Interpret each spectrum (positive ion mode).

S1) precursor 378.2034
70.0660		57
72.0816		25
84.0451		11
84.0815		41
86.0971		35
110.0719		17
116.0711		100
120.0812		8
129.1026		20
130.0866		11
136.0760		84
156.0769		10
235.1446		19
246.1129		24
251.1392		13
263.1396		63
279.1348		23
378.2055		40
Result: [M+H]+ of C19H27N3O5; a weak lead is Val-Tyr-Pro, CC(C)C(N)C(=O)NC(Cc1ccc(O)cc1)C(=O)N1CCCC1C(=O)O or something close to it. Class: Carboxylic acids and derivatives. (p = 0.51). Retention time: 476 s.
Possible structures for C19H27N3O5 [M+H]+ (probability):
Val-Tyr-Pro, CC(C)C(N)C(=O)NC(Cc1ccc(O)cc1)C(=O)N1CCCC1C(=O)O 8%
Tyr-Val-Pro, CC(C)C(NC(=O)C(N)Cc1ccc(O)cc1)C(=O)N1CCCC1C(=O)O 7%
other 85%
Peak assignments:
378.2055 C19H28N3O5+ precursor
279.1348 C14H19N2O4+ loss of C5H9NO
263.1396 C14H19N2O3+
251.1392 C13H19N2O3+
246.1129 C14H16NO3+
235.1446 C13H19N2O2+
156.0769 C6H10N3O2+
136.0760 C8H10NO+
130.0866 C6H12NO2+
129.1026 C6H13N2O+
120.0812 C8H10N+
116.0711 C5H10NO2+
110.0719 C5H8N3+
86.0971 C5H12N+
84.0815 C5H10N+
84.0451 C4H6NO+
72.0816 C4H10N+
70.0660 C4H8N+

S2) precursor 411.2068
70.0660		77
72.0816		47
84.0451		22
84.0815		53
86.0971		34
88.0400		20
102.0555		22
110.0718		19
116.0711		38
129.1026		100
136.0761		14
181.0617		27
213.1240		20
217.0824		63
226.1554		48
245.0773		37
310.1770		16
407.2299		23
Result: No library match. No formula scored well. Fragments with one fitting formula: 116.0711 C5H10NO2+, 110.0718 C5H8N3+, 102.0555 C4H8NO2+, 88.0400 C3H6NO2+, 86.0971 C5H12N+, 84.0815 C5H10N+, 84.0451 C4H6NO+, 72.0816 C4H10N+, 70.0660 C4H8N+. Often a marker: 110.0718 (histidine immonium), 84.0815 (lysine or pipecolate immonium), 84.0451 (glutamate or glutamine fragment); isomers are possible. Retention time: 477 s.

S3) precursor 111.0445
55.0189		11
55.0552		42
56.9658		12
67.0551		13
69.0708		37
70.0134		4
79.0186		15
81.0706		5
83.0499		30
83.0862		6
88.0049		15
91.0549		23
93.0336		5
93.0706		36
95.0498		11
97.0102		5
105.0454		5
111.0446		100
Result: C6H7O2+; most likely C6H6O2 as [M+H]+. No structure assigned. Retention time: 476 s.

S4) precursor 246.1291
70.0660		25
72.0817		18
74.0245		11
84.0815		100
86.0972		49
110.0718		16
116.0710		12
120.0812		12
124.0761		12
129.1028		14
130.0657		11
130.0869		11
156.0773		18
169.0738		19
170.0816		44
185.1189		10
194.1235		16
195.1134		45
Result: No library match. No formula scored well. Fragments with one fitting formula: 156.0773 C6H10N3O2+, 130.0869 C6H12NO2+, 129.1028 C6H13N2O+, 116.0710 C5H10NO2+, 110.0718 C5H8N3+, 86.0972 C5H12N+, 84.0815 C5H10N+, 74.0245 C2H4NO2+, 72.0817 C4H10N+, 70.0660 C4H8N+. Often a marker: 110.0718 (histidine immonium), 86.0972 (leucine or isoleucine immonium), 84.0815 (lysine or pipecolate immonium); isomers are possible. Retention time: 474 s.

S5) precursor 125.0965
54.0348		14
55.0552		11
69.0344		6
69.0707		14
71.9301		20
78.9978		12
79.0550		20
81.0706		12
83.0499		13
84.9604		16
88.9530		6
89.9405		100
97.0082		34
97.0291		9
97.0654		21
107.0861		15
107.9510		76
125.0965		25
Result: Best ion formula, uncertain: C8H13O+. Some main peaks are unassigned, so the spectrum may be mixed. Retention time: 477 s.

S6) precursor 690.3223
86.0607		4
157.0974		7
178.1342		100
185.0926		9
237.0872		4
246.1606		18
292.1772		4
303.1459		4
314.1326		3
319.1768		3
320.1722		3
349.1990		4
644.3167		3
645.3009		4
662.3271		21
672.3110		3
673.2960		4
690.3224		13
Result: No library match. No formula scored well. Precursor loses CO to 662.3271. Retention time: 469 s.

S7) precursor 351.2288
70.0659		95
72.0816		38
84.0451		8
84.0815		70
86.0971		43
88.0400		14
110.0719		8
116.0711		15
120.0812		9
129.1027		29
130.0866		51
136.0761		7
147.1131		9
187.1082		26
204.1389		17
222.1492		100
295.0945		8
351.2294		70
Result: C19H31N2O4+; most likely C19H30N2O4 as [M+H]+. No structure assigned. (p = 0.74). Retention time: 469 s.
Peak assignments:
351.2294 C19H31N2O4+ precursor
222.1492 C13H20NO2+
204.1389 C13H18NO+
187.1082 C8H15N2O3+
147.1131 C6H15N2O2+
136.0761 C8H10NO+
130.0866 C6H12NO2+
129.1027 C6H13N2O+
120.0812 C8H10N+
116.0711 C5H10NO2+
88.0400 C3H6NO2+
86.0971 C5H12N+
84.0815 C5H10N+
84.0451 C4H6NO+
72.0816 C4H10N+
70.0659 C4H8N+

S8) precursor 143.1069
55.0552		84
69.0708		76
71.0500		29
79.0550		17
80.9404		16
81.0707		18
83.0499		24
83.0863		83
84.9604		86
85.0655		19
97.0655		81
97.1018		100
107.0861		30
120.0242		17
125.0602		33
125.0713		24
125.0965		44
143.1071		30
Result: C8H15O2+; most likely C8H14O2 as [M+H]+. No structure assigned. (p = 0.84). Retention time: 472 s.
Peak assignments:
143.1071 C8H15O2+ precursor
125.0965 C8H13O+ loss of H2O
107.0861 C8H11+ loss of 2 H2O
97.1018 C7H13+ loss of CH2O2
97.0655 C6H9O+ loss of C2H6O
85.0655 C5H9O+ loss of C3H6O
83.0863 C6H11+ loss of C2H4O2
83.0499 C5H7O+ loss of C3H8O
81.0707 C6H9+ loss of C2H6O2
79.0550 C6H7+ loss of C2H8O2
71.0500 C4H7O+ loss of C4H8O
69.0708 C5H9+ loss of C3H6O2
55.0552 C4H7+ loss of C4H8O2

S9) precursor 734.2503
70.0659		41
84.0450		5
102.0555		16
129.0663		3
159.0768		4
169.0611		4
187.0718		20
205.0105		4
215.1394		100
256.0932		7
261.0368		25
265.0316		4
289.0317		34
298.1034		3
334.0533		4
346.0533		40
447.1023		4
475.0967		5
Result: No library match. No formula scored well. Fragments with one fitting formula: 102.0555 C4H8NO2+, 70.0659 C4H8N+. Often a marker: 70.0659 (proline immonium); isomers are possible. Retention time: 469 s.

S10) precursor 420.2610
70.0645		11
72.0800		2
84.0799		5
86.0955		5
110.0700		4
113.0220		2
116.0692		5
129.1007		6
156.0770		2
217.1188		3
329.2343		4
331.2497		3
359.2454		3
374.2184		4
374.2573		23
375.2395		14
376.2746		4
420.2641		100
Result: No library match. No formula scored well. Precursor loses CH3NO to 375.2395, CH2O2 to 374.2573. Fragments with one fitting formula: 156.0770 C6H10N3O2+. Retention time: 474 s.

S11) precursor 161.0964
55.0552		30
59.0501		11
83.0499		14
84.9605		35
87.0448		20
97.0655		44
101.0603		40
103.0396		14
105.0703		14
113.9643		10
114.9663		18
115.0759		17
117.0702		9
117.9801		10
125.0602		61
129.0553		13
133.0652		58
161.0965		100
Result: Best ion formula, uncertain: C11H13O+. Retention time: 468 s.

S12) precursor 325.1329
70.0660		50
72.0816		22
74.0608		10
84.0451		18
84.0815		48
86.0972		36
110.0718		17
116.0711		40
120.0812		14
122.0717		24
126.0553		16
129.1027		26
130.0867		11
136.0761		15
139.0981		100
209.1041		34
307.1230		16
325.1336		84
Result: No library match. Candidate ion formulas, none certain: C14H21N4O3S+ (score 0.39, explains 100%). Precursor loses H2O to 307.1230. Fragments with one fitting formula: 139.0981 C6H11N4+, 122.0717 C6H8N3+, 120.0812 C8H10N+, 116.0711 C5H10NO2+, 86.0972 C5H12N+, 84.0815 C5H10N+, 84.0451 C4H6NO+, 74.0608 C3H8NO+, 72.0816 C4H10N+, 70.0660 C4H8N+. Often a marker: 84.0815 (lysine or pipecolate immonium), 84.0451 (glutamate or glutamine fragment), 70.0660 (proline immonium); isomers are possible. Retention time: 474 s.

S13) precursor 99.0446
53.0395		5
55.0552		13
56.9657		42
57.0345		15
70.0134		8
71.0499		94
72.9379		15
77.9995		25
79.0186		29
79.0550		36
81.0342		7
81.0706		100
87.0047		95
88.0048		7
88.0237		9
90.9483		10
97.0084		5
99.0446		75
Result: Best ion formula, uncertain: C5H7O2+. Some main peaks are unassigned, so the spectrum may be mixed. Retention time: 475 s.

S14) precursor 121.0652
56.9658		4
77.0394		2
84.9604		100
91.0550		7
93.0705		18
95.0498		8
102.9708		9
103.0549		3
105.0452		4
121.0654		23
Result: Composition C8H9O+; not identified further. May be an in-source fragment. Some main peaks are unassigned, so the spectrum may be mixed. Retention time: 468 s.

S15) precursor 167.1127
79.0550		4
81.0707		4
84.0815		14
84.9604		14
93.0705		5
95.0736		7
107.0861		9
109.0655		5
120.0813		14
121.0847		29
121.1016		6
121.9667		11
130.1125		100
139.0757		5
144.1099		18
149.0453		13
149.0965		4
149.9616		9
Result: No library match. No formula scored well. Retention time: 470 s.

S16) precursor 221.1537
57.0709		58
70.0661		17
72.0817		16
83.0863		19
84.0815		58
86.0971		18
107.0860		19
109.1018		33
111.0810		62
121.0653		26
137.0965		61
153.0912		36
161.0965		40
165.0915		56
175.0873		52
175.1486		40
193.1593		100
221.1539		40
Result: Possibly a dimer of the ion at 111.0810. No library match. No formula scored well. Precursor loses CO to 193.1593, CH2O2 to 175.1486, C4H8 to 165.0915, C5H8 to 153.0912. Fragments with one fitting formula: 121.0653 C8H9O+, 111.0810 C7H11O+, 109.1018 C8H13+, 107.0860 C8H11+, 86.0971 C5H12N+, 84.0815 C5H10N+, 83.0863 C6H11+, 72.0817 C4H10N+, 70.0661 C4H8N+, 57.0709 C4H9+. Often a marker: 86.0971 (leucine or isoleucine immonium), 84.0815 (lysine or pipecolate immonium), 70.0661 (proline immonium); isomers are possible. Retention time: 475 s.

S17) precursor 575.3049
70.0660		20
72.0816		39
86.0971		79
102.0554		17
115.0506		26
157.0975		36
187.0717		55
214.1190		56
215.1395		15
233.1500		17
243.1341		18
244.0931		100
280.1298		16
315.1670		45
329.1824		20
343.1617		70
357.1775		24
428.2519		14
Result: Best ion formula, uncertain: C24H43N6O10+. (p = 0.57). Retention time: 472 s.
Peak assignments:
280.1298 C13H18N3O4+
244.0931 C9H14N3O5+
243.1341 C11H19N2O4+
233.1500 C10H21N2O4+
215.1395 C10H19N2O3+
214.1190 C9H16N3O3+
187.0717 C7H11N2O4+
157.0975 C7H13N2O2+
115.0506 C4H7N2O2+
102.0554 C4H8NO2+
86.0971 C5H12N+
72.0816 C4H10N+
70.0660 C4H8N+

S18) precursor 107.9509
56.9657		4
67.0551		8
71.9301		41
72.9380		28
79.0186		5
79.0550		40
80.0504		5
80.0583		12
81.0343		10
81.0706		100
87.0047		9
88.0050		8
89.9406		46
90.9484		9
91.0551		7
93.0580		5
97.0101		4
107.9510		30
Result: Likely iron adduct ion: FeH4O3+. (p = 0.97). Retention time: 477 s.

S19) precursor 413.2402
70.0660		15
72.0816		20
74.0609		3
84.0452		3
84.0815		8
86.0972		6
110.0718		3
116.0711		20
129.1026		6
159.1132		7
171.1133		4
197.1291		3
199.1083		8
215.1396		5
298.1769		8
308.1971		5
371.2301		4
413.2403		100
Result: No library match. Candidate ion formulas, none certain: C19H33N4O6+ (score 0.44, explains 100%). Precursor loses C2H2O to 371.2301. Fragments with one fitting formula: 116.0711 C5H10NO2+, 110.0718 C5H8N3+, 86.0972 C5H12N+, 84.0815 C5H10N+, 84.0452 C4H6NO+, 74.0609 C3H8NO+, 72.0816 C4H10N+, 70.0660 C4H8N+. Often a marker: 110.0718 (histidine immonium), 84.0815 (lysine or pipecolate immonium), 70.0660 (proline immonium); isomers are possible. Retention time: 473 s.

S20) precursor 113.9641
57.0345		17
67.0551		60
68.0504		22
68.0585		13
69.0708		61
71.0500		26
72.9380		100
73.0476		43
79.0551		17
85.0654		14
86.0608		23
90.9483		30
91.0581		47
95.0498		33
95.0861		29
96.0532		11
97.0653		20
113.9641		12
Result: Likely iron adduct ion: FeC2H4NO+. This scan alone may not settle the call. (p = 0.95). Retention time: 476 s.

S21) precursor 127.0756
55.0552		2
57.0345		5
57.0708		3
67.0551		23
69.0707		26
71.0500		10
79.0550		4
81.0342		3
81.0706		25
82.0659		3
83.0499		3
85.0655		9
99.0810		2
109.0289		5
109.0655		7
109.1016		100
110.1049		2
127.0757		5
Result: C7H11O2+; most likely C7H10O2 as [M+H]+. No structure assigned. Some main peaks are unassigned, so the spectrum may be mixed. Retention time: 472 s.

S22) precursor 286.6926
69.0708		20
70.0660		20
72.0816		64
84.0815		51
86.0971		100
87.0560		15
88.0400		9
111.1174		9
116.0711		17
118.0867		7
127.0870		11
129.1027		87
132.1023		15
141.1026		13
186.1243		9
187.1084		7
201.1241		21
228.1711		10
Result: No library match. No formula scored well. Fragments with one fitting formula: 86.0971 C5H12N+, 84.0815 C5H10N+, 72.0816 C4H10N+, 70.0660 C4H8N+, 69.0708 C5H9+. Often a marker: 86.0971 (leucine or isoleucine immonium), 84.0815 (lysine or pipecolate immonium), 70.0660 (proline immonium); isomers are possible. Retention time: 470 s.

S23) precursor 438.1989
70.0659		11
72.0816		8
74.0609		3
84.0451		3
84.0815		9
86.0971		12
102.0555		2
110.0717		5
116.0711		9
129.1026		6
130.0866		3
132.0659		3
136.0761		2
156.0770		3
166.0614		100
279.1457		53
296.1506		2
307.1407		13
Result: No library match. No formula scored well. Fragments with one fitting formula: 116.0711 C5H10NO2+, 86.0971 C5H12N+, 84.0815 C5H10N+, 72.0816 C4H10N+, 70.0659 C4H8N+. Retention time: 473 s.

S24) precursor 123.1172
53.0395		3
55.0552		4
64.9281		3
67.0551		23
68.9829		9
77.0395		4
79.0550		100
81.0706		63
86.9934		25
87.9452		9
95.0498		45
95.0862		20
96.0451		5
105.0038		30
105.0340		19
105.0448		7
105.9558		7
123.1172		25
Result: Composition C9H15+; not identified further. This scan alone may not settle the call. (p = 0.96). Retention time: 469 s.
Peak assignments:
123.1172 C9H15+ precursor
95.0862 C7H11+ loss of C2H4
81.0706 C6H9+ loss of C3H6
79.0550 C6H7+ loss of C3H8
67.0551 C5H7+ loss of C4H8

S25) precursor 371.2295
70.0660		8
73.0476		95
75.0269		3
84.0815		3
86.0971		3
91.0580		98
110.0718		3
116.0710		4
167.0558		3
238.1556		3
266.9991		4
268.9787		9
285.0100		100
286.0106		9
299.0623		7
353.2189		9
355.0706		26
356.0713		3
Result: Likely siloxane background ion. (p = 0.95). Retention time: 476 s.

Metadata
Sample origin: Mus musculus
Acquired on: Q-Exactive
Study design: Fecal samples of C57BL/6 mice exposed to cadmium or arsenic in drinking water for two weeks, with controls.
Run details: material: feces; medium: drinking water; strain: C57BL/6; method: nanoLC Q-Exactive positive DDA; time: 2 weeks exposure
Title: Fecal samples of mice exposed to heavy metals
